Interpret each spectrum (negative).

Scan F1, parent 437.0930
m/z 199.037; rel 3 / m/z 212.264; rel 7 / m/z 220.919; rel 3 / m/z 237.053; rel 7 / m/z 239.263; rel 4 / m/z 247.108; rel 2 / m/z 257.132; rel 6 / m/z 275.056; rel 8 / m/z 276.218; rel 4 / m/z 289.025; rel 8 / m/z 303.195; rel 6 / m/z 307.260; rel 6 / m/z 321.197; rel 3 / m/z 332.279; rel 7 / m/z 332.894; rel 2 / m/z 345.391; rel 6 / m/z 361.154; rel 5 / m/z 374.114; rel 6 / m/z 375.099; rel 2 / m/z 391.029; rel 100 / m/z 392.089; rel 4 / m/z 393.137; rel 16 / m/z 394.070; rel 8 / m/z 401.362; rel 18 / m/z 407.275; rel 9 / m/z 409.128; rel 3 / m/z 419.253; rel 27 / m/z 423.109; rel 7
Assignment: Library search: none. Tentative formulas, best first: C21H17N4O5S- 0.12. The spectrum may be mixed. Observed at 1313 s. CE 35.

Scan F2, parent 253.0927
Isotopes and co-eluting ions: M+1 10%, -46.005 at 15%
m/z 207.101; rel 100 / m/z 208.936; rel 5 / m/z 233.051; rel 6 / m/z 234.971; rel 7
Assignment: Ion formula probably C9H17O8-. Some main peaks are unassigned, so the spectrum may be mixed. Observed at 1325 s. CE 35.

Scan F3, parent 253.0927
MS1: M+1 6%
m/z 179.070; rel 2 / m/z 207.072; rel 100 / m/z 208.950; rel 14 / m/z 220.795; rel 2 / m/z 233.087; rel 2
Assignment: Ion formula probably C9H17O8-. This scan alone may not settle the call. Some main peaks are unassigned, so the spectrum may be mixed. Observed at 1328 s. CE 35.

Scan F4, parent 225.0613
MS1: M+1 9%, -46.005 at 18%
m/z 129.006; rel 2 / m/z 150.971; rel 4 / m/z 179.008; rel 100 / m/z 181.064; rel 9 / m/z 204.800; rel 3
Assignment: Ion formula probably C7H13O8-. This scan alone may not settle the call. Some main peaks are unassigned, so the spectrum may be mixed. Observed at 1340 s. CE 35.

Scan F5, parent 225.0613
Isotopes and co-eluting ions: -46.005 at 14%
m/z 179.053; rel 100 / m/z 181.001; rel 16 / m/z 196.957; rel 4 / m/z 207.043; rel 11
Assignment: Ion formula probably C7H13O8-. Observed at 1345 s. CE 35.

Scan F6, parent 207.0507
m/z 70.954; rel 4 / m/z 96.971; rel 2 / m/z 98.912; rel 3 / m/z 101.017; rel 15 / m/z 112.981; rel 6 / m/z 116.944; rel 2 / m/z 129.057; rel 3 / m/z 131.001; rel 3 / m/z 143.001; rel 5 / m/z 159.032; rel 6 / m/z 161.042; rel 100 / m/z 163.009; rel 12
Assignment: Ion formula probably C7H11O7-. The spectrum may be mixed. Observed at 1350 s. CE 35.

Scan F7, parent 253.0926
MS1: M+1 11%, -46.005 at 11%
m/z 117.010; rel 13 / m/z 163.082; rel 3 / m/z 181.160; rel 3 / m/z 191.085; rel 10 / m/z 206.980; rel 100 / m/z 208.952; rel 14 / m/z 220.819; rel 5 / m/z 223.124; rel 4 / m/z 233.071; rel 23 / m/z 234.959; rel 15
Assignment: Ion formula probably C9H17O8-. This scan alone may not settle the call. Some main peaks are unassigned, so the spectrum may be mixed. Observed at 1358 s. CE 35.

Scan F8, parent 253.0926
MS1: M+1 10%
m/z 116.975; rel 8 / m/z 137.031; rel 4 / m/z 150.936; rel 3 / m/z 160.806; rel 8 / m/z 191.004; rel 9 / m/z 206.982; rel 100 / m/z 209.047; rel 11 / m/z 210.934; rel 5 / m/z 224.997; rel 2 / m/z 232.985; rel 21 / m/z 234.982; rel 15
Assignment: Ion formula probably C9H17O8-. This scan alone may not settle the call. Some main peaks are unassigned, so the spectrum may be mixed. Observed at 1361 s. CE 35.

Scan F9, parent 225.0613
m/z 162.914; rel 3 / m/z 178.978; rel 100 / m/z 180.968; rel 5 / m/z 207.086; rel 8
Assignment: Ion formula probably C7H13O8-. Some main peaks are unassigned, so the spectrum may be mixed. The spectrum may be mixed. Observed at 1382 s. CE 35.

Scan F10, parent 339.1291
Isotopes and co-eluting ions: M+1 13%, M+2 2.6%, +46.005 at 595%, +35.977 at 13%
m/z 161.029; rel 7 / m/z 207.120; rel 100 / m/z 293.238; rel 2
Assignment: Ion formula probably C13H23O10-. This scan alone may not settle the call. Some main peaks are unassigned, so the spectrum may be mixed. Observed at 1383 s. CE 35.

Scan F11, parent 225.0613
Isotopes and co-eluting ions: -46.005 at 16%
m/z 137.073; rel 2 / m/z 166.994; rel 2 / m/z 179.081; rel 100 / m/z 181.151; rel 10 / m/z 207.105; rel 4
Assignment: Ion formula probably C7H13O8-. Another ion of the same compound would help confirm this. Some main peaks are unassigned, so the spectrum may be mixed. Observed at 1383 s. CE 35.

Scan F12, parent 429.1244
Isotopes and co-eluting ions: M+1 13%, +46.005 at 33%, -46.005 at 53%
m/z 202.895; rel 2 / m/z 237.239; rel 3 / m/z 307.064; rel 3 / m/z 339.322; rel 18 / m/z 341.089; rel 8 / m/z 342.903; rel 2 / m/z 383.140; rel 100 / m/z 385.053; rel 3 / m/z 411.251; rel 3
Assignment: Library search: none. Tentative formulas, best first: C16H29O9S2- 0.13. Observed at 1384 s. CE 35.

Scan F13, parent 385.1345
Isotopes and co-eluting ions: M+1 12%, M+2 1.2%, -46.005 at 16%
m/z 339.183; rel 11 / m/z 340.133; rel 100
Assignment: Ion formula probably C14H25O12-. Another ion of the same compound would help confirm this. Some main peaks are unassigned, so the spectrum may be mixed. Observed at 1397 s. CE 35.

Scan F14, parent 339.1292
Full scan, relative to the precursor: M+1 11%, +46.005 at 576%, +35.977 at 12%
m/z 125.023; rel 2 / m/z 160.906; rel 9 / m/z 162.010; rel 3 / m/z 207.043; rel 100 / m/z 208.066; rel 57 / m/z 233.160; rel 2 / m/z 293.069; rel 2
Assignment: Ion formula probably C13H23O10-. This scan alone may not settle the call. Some main peaks are unassigned, so the spectrum may be mixed. Observed at 1400 s. CE 35.

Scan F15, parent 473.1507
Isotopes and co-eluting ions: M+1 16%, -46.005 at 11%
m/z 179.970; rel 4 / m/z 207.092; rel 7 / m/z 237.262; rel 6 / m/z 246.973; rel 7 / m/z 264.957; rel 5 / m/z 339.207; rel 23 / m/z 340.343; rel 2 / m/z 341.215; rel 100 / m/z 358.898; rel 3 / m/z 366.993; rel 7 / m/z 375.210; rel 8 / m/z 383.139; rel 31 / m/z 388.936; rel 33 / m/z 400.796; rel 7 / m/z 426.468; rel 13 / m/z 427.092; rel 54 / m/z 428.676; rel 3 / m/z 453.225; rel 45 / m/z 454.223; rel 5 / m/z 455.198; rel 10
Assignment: Ion formula probably C17H29O15-. Some main peaks are unassigned, so the spectrum may be mixed. Observed at 1401 s. CE 35.

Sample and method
Listed for the study as a whole: Petroselinum crispum, blank sample
Acquired on: LTQ-FT (Thermo Fisher Scientific)
Run details: cultivar: Paramount; tissue: root; organism: Petroselinum crispum; treatment: cultivation shelf grown, 15N labeled
Project: LC-MS analysis of parsley
Repository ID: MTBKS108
